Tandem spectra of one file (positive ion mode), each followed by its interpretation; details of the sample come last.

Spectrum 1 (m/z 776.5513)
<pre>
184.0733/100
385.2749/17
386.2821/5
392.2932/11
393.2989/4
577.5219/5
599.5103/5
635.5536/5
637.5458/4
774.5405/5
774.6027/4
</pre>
Ion formula probably C45H79NO7P+. A better scan would help confirm this. Retention time: 393 s.
Annotated peaks: 577.5219: C37H69O4+

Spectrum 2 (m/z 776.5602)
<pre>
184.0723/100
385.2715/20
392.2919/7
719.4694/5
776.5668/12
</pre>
Ion formula probably C45H79NO7P+. Likely class: Glycerophospholipids. Retention time: 396 s.

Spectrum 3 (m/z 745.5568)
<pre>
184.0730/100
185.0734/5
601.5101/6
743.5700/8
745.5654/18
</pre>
Ion formula probably C41H79NO8P+. Retention time: 399 s.

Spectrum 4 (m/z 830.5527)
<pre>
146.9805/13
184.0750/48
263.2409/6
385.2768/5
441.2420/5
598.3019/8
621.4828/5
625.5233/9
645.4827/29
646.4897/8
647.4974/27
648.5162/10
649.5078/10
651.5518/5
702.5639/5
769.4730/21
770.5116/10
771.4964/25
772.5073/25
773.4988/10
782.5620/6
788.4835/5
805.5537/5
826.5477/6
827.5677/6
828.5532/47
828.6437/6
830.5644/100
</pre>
Ion formula probably C44H81NO11P+. Retention time: 411 s.
Annotated peaks: 648.5162: C39H70NO6+; 651.5518: C40H75O6+; 702.5639: C43H76NO6+; 772.5073: C41H75NO10P+; 773.4988: C41H74O11P+

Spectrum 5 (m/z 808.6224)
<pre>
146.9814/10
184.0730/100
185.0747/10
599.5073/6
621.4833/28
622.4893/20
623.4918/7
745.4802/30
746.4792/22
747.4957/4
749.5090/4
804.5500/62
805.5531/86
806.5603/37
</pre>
Ion formula probably C47H87NO7P+. Some main peaks are unassigned, so the spectrum may be mixed. Retention time: 422 s.

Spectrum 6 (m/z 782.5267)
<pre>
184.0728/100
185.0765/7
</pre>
Ion formula probably C43H77NO9P+. Retention time: 422 s.

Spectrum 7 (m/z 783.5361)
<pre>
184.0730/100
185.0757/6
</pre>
Ion formula probably C43H77NO9P+. Retention time: 426 s.

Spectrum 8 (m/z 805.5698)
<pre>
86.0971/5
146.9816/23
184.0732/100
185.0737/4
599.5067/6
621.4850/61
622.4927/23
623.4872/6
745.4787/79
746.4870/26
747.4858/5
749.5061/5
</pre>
Ion formula probably C42H82N2O10P+. A better scan would help confirm this. Retention time: 427 s.
Annotated peaks: 86.0971: C5H12N+; 746.4870: C39H73NO10P+; 749.5061: C38H74N2O10P+

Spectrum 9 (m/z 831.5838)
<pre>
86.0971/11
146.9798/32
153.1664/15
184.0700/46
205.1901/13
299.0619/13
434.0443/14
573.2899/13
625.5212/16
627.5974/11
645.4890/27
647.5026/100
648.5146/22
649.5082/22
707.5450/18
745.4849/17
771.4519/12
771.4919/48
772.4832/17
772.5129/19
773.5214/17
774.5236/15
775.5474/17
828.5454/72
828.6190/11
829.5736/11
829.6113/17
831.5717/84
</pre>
Mass differences fit C3H9N to 772.5129. Fragments with one fitting formula: 86.0971 C5H12N+. Retention time: 433 s.

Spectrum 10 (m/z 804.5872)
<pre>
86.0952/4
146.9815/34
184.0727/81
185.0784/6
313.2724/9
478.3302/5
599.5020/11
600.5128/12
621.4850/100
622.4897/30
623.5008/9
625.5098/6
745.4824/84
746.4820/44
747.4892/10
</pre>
Ion formula probably C45H84NNaO7P+. Another ion of the same compound would help confirm this. Retention time: 438 s.
Annotated peaks: 86.0952: C5H12N+; 146.9815: C2H5NaO4P+; 313.2724: C19H37O3+; 478.3302: C24H49NO6P+

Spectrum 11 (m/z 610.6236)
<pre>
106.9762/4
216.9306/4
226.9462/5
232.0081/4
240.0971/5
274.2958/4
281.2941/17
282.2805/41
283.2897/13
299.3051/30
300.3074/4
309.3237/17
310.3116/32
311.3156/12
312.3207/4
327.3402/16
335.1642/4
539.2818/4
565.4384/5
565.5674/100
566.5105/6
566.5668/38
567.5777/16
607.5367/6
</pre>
Candidate ion formulas, none certain: C38H80N3O2+ (64% of fragment height). Mass differences fit C2H7N to 565.5674. Retention time: 438 s.

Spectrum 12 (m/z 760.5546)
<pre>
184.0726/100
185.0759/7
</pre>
Ion formula probably C40H79N3O8P+. Retention time: 438 s.
Ranked candidates for C40H79N3O8P [M+H]+: 0.13 CCCCCCCCCCCCCCCC(=O)OCC(COP(=O)(O)OCC[N+](C)(C)C)OC(=O)CCCCCCCCCCC1(CCCC)N=N1; 0.06 CCCCCCCCCCCCCC(=O)OCC(COP(=O)(O)OCC[N+](C)(C)C)OC(=O)CCCCC1(CCCCCCCCCCCC)N=N1; 0.05 CCCCCCCCCCCCCCCC(=O)OCC(COP(=O)(O)OCC[N+](C)(C)C)OC(=O)CCCCC1(CCCCCCCCCC)N=N1; 0.05 CCCCCCCCCCCCCC(=O)OCC(COP(=O)(O)OCC[N+](C)(C)C)OC(=O)CCCCCCCCCCCCC1(CCCC)N=N1; 0.71 something else

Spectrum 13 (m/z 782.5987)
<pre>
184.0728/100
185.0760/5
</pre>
Ion formula probably C45H85NO7P+. Retention time: 439 s.

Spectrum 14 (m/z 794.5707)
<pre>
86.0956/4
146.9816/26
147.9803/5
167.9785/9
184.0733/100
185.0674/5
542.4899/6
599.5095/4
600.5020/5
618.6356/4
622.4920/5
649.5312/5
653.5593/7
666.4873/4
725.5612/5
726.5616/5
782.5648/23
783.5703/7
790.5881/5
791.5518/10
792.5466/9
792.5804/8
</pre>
Ion formula probably C45H81NO8P+. Retention time: 445 s.
Annotated peaks: 86.0956: C5H12N+; 147.9803: C3H3NO4P+; 542.4899: C36H64NO2+; 622.4920: C37H69NO4P+; 653.5593: C40H78O4P+

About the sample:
Acquired on: maXis
Run type: blank
Dataset: DrugMetabolism
Keywords: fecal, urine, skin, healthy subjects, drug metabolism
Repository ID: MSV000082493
